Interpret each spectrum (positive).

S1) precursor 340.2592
over 15%: [96.0806 [C6H10N+] / 113.1081 [C6H13N2+] / 114.0916 [C6H12NO+] / 209.1645 [C12H21N2O+] / 226.1904 [C12H24N3O+] / 227.1757 [C12H23N2O2+] / 322.2472 [C18H32N3O2+ loss of H2O] / 340.2556]
up to 15%: [208.1799 [C12H22N3+] / 228.1622]
Annotation: [M+H]+ of C18H33N3O3, probably O=C1CCCCCNC(=O)CCCCCNC(=O)CCCCCN1. A better scan would help confirm this. Retention time: 2.9 min.
Structure candidates for C18H33N3O3 [M+H]+, most likely first: O=C1CCCCCNC(=O)CCCCCNC(=O)CCCCCN1: 70%; not listed: 30%

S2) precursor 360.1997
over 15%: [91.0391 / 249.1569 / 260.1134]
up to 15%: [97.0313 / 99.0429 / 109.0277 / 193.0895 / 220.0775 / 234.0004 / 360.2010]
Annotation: By mass alone: 91.0391 C3H7O3+. Retention time: 1.2 min.

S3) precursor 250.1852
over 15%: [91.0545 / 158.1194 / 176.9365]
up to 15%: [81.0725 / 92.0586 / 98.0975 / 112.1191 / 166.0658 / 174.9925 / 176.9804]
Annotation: Unknown. Retention time: 2.7 min.

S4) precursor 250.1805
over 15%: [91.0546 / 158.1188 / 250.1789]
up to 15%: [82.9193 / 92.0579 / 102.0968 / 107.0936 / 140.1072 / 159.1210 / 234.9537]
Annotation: Ranked ion formulas (unconfirmed): C15H24NO2+, score 0.43. By mass alone: 91.0546 C7H7+. Possible markers: 91.0546 (benzyl or tropylium). Retention time: 2.7 min.

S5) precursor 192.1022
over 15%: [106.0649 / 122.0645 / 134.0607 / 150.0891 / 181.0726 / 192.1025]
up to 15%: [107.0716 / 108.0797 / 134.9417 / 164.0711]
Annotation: The ion is C11H14NO2+. Retention time: 2.5 min.

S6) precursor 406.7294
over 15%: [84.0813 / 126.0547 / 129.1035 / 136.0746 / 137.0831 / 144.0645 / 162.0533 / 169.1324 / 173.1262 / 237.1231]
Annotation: By mass alone: 84.0813 C5H10N+. Possible markers: 84.0813 (lysine or pipecolate immonium). Retention time: 2.9 min.

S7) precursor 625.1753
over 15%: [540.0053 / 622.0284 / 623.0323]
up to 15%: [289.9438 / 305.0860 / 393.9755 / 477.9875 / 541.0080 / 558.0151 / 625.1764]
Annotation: The ion is C28H33O16+. Much of the strong signal is not assigned to this ion. Retention time: 1.2 min.

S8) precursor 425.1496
over 15%: [84.0818 [C5H10N+] / 158.0968 [C11H12N+] / 175.1195 [C6H15N4O2+] / 191.0804 [C10H11N2O2+] / 204.0455 / 253.1621 [C15H25OS+] / 258.1586 / 268.1430 [C16H18N3O+] / 276.1662 / 382.1823]
Annotation: Best ion formula, uncertain: C18H25N4O6S+. A better scan would help confirm this. Retention time: 2.7 min.
Structure candidates for C18H24N4O6S [M+H]+, most likely first: Cc1cc(C)nc(NS(=O)(=O)c2ccc(NC3OC(C)C(O)C(O)C3O)cc2)n1 (in silico): 10%; not listed: 90%

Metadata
Species: Homo sapiens
Acquired on: maXis
Method: RPLC positive mode, maXis impact HD
Material: breast milk
Data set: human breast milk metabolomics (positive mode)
Tags: breast milk, prenatal, drugs
Repository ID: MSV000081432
